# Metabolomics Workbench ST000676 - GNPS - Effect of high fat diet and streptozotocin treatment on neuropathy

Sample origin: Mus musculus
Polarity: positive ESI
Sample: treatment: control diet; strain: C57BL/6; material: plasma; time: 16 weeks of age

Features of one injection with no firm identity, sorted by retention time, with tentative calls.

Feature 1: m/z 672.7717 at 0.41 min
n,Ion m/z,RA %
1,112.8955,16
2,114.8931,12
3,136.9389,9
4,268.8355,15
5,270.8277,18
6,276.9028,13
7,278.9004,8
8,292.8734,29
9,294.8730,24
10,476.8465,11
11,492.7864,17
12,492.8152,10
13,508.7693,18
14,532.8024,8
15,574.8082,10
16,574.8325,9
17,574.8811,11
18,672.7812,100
Reads as inorganic or metal-containing ion. Confidence 0.65.

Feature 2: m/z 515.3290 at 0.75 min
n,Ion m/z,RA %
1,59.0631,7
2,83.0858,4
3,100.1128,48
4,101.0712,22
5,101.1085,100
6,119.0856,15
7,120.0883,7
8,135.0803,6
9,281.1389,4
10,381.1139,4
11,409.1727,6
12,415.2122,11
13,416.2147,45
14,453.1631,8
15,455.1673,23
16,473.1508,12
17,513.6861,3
Fragments with one fitting formula: 119.0856 C9H11+, 101.0712 C4H9N2O+, 100.1128 C6H14N+. No formula scored well. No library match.

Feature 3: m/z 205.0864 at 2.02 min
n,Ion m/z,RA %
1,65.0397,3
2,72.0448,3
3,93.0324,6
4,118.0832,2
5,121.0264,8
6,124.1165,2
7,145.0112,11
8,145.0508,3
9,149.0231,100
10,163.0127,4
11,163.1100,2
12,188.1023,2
Losses from the precursor: C4H8 to 149.0231. Candidate ion formulas, none certain: C12H13O3+ (score 0.37, explains 27%). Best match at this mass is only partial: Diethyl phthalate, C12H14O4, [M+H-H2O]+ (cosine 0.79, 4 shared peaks).

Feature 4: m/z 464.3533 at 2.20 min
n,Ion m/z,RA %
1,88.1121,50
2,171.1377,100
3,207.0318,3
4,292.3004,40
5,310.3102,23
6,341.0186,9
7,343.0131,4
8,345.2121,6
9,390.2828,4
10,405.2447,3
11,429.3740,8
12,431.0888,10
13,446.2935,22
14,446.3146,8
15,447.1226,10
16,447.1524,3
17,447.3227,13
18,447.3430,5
Fragments with one fitting formula: 88.1121 C5H14N+. Candidate ion formulas, none certain: C31H46NO2+ (score 0.37, explains 46%). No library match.

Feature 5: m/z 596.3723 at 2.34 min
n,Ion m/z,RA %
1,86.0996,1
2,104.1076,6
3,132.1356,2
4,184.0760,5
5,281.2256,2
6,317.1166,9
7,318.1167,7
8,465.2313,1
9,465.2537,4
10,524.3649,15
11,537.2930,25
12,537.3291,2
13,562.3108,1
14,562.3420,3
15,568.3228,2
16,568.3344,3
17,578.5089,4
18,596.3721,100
Tentative composition C32H55NO7P+. Confidence 0.57.
Assigned peaks: 104.1076 = C5H14NO+; 184.0760 = C12H10NO+; 465.2537 = C29H38O3P+; 524.3649 = C30H53O5P+•; 562.3420 = C32H51O6P+•; 596.3721 = C32H55NO7P+ precursor

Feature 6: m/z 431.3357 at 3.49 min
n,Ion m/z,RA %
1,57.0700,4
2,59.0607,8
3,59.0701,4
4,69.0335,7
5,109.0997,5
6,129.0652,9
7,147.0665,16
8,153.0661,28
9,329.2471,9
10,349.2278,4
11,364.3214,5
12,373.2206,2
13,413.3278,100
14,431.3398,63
Candidate ion formulas, none certain: C24H47O6+ (score 0.85, explains 41%); C25H43N4O2+ (score 0.12, explains 82%). If right, neutral C24H46O6, [M+H]+. If C24H47O6+: fragment formulas: 413.3278 C24H45O5+, 329.2471 C22H33O2+, 69.0335 C4H5O+. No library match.

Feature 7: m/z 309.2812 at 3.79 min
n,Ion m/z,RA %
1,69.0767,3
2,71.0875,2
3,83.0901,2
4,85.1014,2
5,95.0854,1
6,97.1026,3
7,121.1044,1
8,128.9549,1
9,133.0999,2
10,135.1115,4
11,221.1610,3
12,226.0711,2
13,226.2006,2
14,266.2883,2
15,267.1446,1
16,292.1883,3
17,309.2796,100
Fragments with one fitting formula: 95.0854 C7H11+, 85.1014 C6H13+. No formula scored well. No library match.

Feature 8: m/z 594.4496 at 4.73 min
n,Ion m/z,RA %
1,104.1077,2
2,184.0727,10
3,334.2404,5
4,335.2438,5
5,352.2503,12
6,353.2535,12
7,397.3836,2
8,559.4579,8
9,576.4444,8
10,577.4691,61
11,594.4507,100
Tentative composition C31H65NO7P+.

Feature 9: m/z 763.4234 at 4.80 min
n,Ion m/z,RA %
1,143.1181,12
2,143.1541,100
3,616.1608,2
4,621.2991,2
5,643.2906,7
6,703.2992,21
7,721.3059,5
Fragments with one fitting formula: 143.1541 C8H19N2+, 143.1181 C7H15N2O+. No formula scored well. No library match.

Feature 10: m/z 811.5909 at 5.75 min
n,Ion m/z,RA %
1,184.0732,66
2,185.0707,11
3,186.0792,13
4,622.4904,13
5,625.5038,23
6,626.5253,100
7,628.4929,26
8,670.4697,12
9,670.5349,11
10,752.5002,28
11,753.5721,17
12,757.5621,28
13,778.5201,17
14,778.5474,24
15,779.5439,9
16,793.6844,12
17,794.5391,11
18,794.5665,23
Losses from the precursor: NH3 to 794.5665, 3 H2O to 757.5621. No formula scored well. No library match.

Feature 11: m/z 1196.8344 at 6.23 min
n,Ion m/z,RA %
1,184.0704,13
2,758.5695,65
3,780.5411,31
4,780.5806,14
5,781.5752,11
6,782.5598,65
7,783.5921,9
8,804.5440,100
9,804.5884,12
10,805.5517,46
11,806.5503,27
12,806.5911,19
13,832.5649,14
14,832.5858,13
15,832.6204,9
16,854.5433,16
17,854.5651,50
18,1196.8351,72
Tentative composition C63H110N11O11+. Confidence 0.58.

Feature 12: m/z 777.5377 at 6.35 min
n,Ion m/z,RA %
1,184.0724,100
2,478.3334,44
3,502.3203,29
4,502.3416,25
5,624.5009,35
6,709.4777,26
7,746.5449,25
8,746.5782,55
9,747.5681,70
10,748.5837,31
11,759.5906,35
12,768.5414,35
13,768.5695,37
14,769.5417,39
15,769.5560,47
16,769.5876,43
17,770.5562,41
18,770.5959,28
Likely the lipid PS 34:2 (C40H74NO10P, [M+NH4]+).

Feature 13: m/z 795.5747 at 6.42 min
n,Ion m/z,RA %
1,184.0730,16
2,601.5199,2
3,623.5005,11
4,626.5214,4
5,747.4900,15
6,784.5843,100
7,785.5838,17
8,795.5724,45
Tentative composition C45H81NO8P+. What was isolated is the M+1 isotope of that ion.

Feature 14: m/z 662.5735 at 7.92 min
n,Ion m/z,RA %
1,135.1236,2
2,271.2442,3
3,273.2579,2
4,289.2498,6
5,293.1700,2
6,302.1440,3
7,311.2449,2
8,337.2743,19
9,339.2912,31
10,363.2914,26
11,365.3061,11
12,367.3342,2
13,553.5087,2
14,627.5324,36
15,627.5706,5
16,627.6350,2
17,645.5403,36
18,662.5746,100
Ion formula C41H76NO5+; adduct and structure open. Confidence 0.99.
Assigned peaks: 273.2579 = C20H33+; 337.2743 = C21H37O3+; 339.2912 = C21H39O3+; 365.3061 = C23H41O3+; 627.5324 = C41H71O4+ (H2O + NH3 lost); 662.5746 = C41H76NO5+ precursor

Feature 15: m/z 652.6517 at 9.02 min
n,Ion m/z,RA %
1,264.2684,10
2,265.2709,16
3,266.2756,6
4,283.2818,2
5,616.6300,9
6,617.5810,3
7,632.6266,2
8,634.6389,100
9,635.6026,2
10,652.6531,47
Ion formula C42H84NO3+; adduct and structure open. What was isolated is the M+2 isotope of that ion.
